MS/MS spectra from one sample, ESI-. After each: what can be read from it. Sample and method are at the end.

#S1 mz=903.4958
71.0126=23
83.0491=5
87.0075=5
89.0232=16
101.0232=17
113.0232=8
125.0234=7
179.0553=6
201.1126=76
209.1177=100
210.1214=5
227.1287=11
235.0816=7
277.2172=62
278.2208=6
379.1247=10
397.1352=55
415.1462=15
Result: Tentative composition C45H75O18-. Estimated probability 0.63. CE 27.5.
Peak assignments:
- 415.1462 C15H27O13-
- 397.1352 C15H25O12-
- 379.1247 C15H23O11-
- 277.2172 C18H29O2-
- 235.0816 C9H15O7-
- 227.1287 C12H19O4-
- 209.1177 C12H17O3-
- 201.1126 C10H17O4-
- 179.0553 C6H11O6-
- 125.0234 C6H5O3-

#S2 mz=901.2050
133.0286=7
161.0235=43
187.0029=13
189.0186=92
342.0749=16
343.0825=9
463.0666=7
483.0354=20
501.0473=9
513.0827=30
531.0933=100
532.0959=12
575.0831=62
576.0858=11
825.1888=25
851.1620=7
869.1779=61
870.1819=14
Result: Tentative composition C41H41O23-. Estimated probability 0.76. CE 27.5.
Peak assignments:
- 869.1779 C40H37O22- (CH4O lost)
- 825.1888 C39H37O20- (C2H4O3 lost)
- 575.0831 C29H19O13-
- 531.0933 C28H19O11-
- 513.0827 C28H17O10-
- 463.0666 C24H15O10-
- 343.0825 C18H15O7-
- 342.0749 C18H14O7-•
- 161.0235 C9H5O3-
- 133.0286 C8H5O2-

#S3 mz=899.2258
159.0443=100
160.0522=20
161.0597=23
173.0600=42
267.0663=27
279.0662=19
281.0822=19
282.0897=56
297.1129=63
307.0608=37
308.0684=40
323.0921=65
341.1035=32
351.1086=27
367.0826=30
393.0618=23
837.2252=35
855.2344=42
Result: Mass differences fit CO2 to 855.2344. CE 27.5.

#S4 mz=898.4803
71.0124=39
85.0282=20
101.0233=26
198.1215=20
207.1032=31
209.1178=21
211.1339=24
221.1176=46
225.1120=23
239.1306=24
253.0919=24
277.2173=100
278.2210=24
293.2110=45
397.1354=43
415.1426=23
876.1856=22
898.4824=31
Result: Tentative composition C45H72NO17-. Estimated probability 0.51. CE 27.5.
Peak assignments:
- 898.4824 precursor
- 415.1426 C25H21NO5-•
- 397.1354 C15H25O12-
- 277.2173 C18H29O2-
- 253.0919 C9H17O8-
- 239.1306 C16H17NO-•
- 221.1176 C13H17O3-
- 211.1339 C12H19O3-
- 209.1178 C12H17O3-
- 207.1032 C12H15O3-

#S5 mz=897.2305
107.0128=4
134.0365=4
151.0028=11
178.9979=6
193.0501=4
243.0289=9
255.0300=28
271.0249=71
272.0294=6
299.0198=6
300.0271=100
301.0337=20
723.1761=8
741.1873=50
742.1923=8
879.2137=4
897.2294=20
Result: C39H45O24-; most likely C39H46O24 as [M-H]-. No structure assigned. Estimated probability 0.82. CE 27.5.
Peak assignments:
- 897.2294 precursor
- 741.1873 C32H37O20-
- 723.1761 C32H35O19-
- 300.0271 C15H8O7-•
- 243.0289 C13H7O5-
- 193.0501 C10H9O4-

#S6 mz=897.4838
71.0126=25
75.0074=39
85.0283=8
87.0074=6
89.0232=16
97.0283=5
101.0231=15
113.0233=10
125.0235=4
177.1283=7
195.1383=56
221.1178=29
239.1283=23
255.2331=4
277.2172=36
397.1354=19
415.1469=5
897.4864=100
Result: Tentative composition C46H73O17-. Estimated probability 0.63. CE 27.5.
Peak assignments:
- 897.4864 precursor
- 415.1469 C15H27O13-
- 397.1354 C15H25O12-
- 277.2172 C18H29O2-
- 255.2331 C16H31O2-
- 239.1283 C13H19O4-
- 221.1178 C13H17O3-
- 195.1383 C12H19O2-
- 177.1283 C12H17O-
- 125.0235 C6H5O3-

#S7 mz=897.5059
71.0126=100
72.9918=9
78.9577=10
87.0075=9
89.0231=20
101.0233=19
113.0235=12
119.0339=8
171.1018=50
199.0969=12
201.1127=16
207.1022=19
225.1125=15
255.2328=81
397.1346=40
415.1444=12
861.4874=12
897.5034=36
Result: C43H77O19-; most likely C43H78O19 as [M-H]-. No structure assigned. Estimated probability 0.80. CE 27.5.
Peak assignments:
- 897.5034 precursor
- 861.4874 C43H73O17- (2 H2O lost)
- 415.1444 C15H27O13-
- 397.1346 C15H25O12-
- 255.2328 C16H31O2-
- 225.1125 C12H17O4-
- 207.1022 C12H15O3-
- 201.1127 C10H17O4-
- 199.0969 C10H15O4-
- 171.1018 C9H15O3-
- 113.0235 C5H5O3-

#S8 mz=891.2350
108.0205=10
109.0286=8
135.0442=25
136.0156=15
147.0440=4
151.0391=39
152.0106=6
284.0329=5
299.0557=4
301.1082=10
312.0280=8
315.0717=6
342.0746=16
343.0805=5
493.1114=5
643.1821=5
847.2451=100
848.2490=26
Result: Mass differences fit CO2 to 847.2451. Low-mass fragments fit 108.0205 C4H2N3O-. CE 27.5.

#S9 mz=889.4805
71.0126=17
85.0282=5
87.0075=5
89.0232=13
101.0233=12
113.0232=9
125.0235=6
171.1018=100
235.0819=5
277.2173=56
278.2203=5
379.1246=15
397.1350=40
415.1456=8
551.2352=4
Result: Tentative composition C44H73O18-. Estimated probability 0.64. CE 27.5.
Peak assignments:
- 551.2352 C24H39O14-
- 415.1456 C15H27O13-
- 397.1350 C15H25O12-
- 379.1246 C15H23O11-
- 277.2173 C18H29O2-
- 235.0819 C9H15O7-
- 171.1018 C9H15O3-
- 125.0235 C6H5O3-

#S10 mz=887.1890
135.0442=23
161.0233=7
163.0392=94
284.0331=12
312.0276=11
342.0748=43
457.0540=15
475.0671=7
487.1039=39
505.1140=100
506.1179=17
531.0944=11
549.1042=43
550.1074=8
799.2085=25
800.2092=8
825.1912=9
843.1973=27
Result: Tentative composition C40H39O23-. Estimated probability 0.57. CE 27.5.
Peak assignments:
- 843.1973 C39H39O21- (CO2 lost)
- 799.2085 C38H39O19- (C2O4 lost)
- 549.1042 C28H21O12-
- 531.0944 C28H19O11-
- 505.1140 C27H21O10-
- 487.1039 C27H19O9-
- 475.0671 C25H15O10-
- 342.0748 C18H14O7-•
- 284.0331 C15H8O6-•
- 163.0392 C9H7O3-
- 135.0442 C8H7O2-

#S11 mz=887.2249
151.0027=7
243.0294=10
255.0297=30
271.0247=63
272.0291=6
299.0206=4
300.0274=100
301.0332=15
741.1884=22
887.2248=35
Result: Likely camelliquercetiside C, CC1OC(OCC2OC(Oc3c(-c4ccc(O)c(O)c4)oc4cc(O)cc(O)c4c3=O)C(OC(=O)C=Cc3ccc(O)cc3)C(OC3OCC(O)C(O)C3O)C2O)C(O)C(O)C1O or a close isomer (C41H44O22, [M-H]-). Class: Flavonoids. Estimated probability 0.89. CE 27.5.
Peak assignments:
- 887.2248 precursor
- 741.1884 C32H37O20-
- 300.0274 C15H8O7-•
- 243.0294 C13H7O5-

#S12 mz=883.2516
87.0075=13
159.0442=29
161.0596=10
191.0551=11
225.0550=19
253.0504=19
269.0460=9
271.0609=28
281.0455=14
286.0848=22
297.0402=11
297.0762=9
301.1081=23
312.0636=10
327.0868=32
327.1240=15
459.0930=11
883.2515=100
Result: Tentative composition C39H47O23-. Estimated probability 0.58. CE 27.5.
Peak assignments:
- 883.2515 precursor
- 459.0930 C22H19O11-
- 327.1240 C19H19O5-
- 327.0868 C18H15O6-
- 312.0636 C17H12O6-•
- 301.1081 C17H17O5-
- 297.0762 C17H13O5-
- 297.0402 C16H9O6-
- 286.0848 C16H14O5-•
- 281.0455 C16H9O5-
- 271.0609 C15H11O5-
- 269.0460 C15H9O5-
- 253.0504 C15H9O4-
- 225.0550 C14H9O3-
- 191.0551 C7H11O6-
- 159.0442 C10H7O2-

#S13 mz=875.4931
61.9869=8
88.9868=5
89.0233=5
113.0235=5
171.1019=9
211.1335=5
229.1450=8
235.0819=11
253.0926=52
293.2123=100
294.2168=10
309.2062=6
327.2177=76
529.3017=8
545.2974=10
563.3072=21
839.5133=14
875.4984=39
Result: Tentative composition C45H76ClO14-. Estimated probability 0.68. CE 27.5.
Peak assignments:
- 875.4984 precursor
- 839.5133 C45H75O14- (HCl lost)
- 563.3072 C27H47O12-
- 545.2974 C27H45O11-
- 529.3017 C27H45O10-
- 327.2177 C18H31O5-
- 309.2062 C18H29O4-
- 293.2123 C18H29O3-
- 253.0926 C9H17O8-
- 235.0819 C9H15O7-
- 229.1450 C12H21O4-
- 211.1335 C12H19O3-
- 171.1019 C9H15O3-
- 113.0235 C5H5O3-

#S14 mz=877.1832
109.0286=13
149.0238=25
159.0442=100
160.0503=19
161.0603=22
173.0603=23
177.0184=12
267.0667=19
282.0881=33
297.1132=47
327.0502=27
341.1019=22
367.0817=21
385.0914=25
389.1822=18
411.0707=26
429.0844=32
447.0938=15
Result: Tentative composition C42H37O21-. Estimated probability 0.78. CE 27.5.
Peak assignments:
- 447.0938 C21H19O11-
- 411.0707 C21H15O9-
- 385.0914 C20H17O8-
- 367.0817 C20H15O7-
- 341.1019 C19H17O6-
- 327.0502 C17H11O7-
- 297.1132 C18H17O4-
- 267.0667 C16H11O4-
- 177.0184 C9H5O4-
- 173.0603 C11H9O2-
- 161.0603 C10H9O2-
- 159.0442 C10H7O2-
- 149.0238 C8H5O3-
- 109.0286 C6H5O2-

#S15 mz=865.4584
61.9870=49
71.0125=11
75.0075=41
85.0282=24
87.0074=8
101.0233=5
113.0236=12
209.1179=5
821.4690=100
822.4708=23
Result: Ion formula C45H69O16-; adduct and structure open. CE 27.5.

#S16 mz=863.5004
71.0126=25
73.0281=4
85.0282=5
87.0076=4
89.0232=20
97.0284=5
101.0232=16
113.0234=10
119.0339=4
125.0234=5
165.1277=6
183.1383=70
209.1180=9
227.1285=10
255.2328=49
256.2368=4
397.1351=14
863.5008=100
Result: C43H75O17-; most likely C43H76O17 as [M-H]-. No structure assigned. Estimated probability 0.74. CE 27.5.
Peak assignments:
- 863.5008 precursor
- 397.1351 C15H25O12-
- 255.2328 C16H31O2-
- 227.1285 C12H19O4-
- 209.1180 C12H17O3-
- 183.1383 C11H19O2-
- 165.1277 C11H17O-
- 125.0234 C6H5O3-

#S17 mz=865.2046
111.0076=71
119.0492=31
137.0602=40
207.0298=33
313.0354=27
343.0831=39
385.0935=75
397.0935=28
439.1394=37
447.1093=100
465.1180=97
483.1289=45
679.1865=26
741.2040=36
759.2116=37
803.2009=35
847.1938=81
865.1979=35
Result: Tentative composition C38H41O23-. Estimated probability 0.61. CE 27.5.
Peak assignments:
- 865.1979 precursor
- 847.1938 C38H39O22- (H2O lost)
- 803.2009 C37H39O20- (CH2O3 lost)
- 759.2116 C36H39O18-
- 741.2040 C36H37O17-
- 679.1865 C31H35O17-
- 483.1289 C25H23O10-
- 465.1180 C25H21O9-
- 447.1093 C25H19O8-
- 439.1394 C24H23O8-
- 397.0935 C21H17O8-
- 385.0935 C20H17O8-
- 343.0831 C18H15O7-
- 313.0354 C16H9O7-
- 207.0298 C10H7O5-
- 137.0602 C8H9O2-
- 119.0492 C8H7O-

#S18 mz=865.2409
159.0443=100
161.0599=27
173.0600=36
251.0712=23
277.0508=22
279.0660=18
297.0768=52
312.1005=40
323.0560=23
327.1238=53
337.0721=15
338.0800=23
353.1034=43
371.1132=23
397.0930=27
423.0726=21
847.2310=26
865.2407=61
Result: Mass differences fit H2O to 847.2310. CE 27.5.

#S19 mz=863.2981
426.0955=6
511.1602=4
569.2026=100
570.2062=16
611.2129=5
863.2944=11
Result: Tentative composition C41H51O20-. Estimated probability 0.58. CE 27.5.
Peak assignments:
- 863.2944 precursor
- 611.2129 C32H35O12-
- 569.2026 C30H33O11-
- 511.1602 C27H27O10-

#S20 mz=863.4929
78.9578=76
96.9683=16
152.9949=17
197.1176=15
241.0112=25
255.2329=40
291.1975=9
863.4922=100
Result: Tentative composition C43H76O15P-. Class: Glycerophospholipids. Estimated probability 0.86. CE 27.5.
Peak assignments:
- 863.4922 precursor
- 291.1975 C18H27O3-
- 255.2329 C16H31O2-
- 241.0112 C6H10O8P-
- 197.1176 C11H17O3-
- 152.9949 C3H6O5P-

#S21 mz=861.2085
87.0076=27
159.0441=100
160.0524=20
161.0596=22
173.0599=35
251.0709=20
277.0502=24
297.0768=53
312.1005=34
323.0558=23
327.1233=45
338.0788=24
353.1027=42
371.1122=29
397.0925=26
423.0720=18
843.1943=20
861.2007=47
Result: Tentative composition C39H41O22-. Estimated probability 0.89. CE 27.5.
Peak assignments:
- 861.2007 precursor
- 423.0720 C22H15O9-
- 397.0925 C21H17O8-
- 371.1122 C20H19O7-
- 353.1027 C20H17O6-
- 338.0788 C19H14O6-•
- 327.1233 C19H19O5-
- 323.0558 C18H11O6-
- 312.1005 C18H16O5-•
- 297.0768 C17H13O5-
- 277.0502 C17H9O4-
- 251.0709 C16H11O3-
- 173.0599 C11H9O2-
- 160.0524 C10H8O2-•

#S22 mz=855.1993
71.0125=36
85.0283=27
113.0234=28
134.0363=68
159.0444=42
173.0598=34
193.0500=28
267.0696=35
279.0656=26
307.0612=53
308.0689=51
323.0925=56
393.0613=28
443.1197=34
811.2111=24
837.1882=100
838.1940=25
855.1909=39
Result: Mass differences fit H2O to 837.1882, CO2 to 811.2111. CE 27.5.

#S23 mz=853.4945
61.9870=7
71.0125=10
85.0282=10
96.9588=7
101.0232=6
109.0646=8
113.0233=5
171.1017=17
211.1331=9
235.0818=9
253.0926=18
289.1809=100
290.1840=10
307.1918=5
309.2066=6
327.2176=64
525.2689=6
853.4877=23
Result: Tentative composition C45H73O15-. Estimated probability 0.81. CE 27.5.
Peak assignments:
- 853.4877 precursor
- 525.2689 C27H41O10-
- 327.2176 C18H31O5-
- 309.2066 C18H29O4-
- 307.1918 C18H27O4-
- 289.1809 C18H25O3-
- 253.0926 C9H17O8-
- 235.0818 C9H15O7-
- 211.1331 C12H19O3-
- 171.1017 C9H15O3-

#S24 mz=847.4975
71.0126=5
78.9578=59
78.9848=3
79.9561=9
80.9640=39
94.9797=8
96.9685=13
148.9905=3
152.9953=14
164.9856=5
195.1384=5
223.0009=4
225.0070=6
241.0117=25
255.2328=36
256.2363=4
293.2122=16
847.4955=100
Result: Ion formula C43H76O14P-; adduct and structure open. CE 27.5.

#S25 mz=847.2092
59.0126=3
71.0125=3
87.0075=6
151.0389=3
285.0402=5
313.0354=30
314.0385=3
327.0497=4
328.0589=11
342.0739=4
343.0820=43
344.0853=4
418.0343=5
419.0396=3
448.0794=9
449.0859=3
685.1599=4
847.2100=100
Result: Tentative composition C42H39O19-. Estimated probability 0.57. CE 27.5.
Peak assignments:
- 847.2100 precursor
- 448.0794 C24H16O9-•
- 343.0820 C18H15O7-
- 328.0589 C17H12O7-•
- 327.0497 C17H11O7-
- 313.0354 C16H9O7-
- 285.0402 C15H9O6-
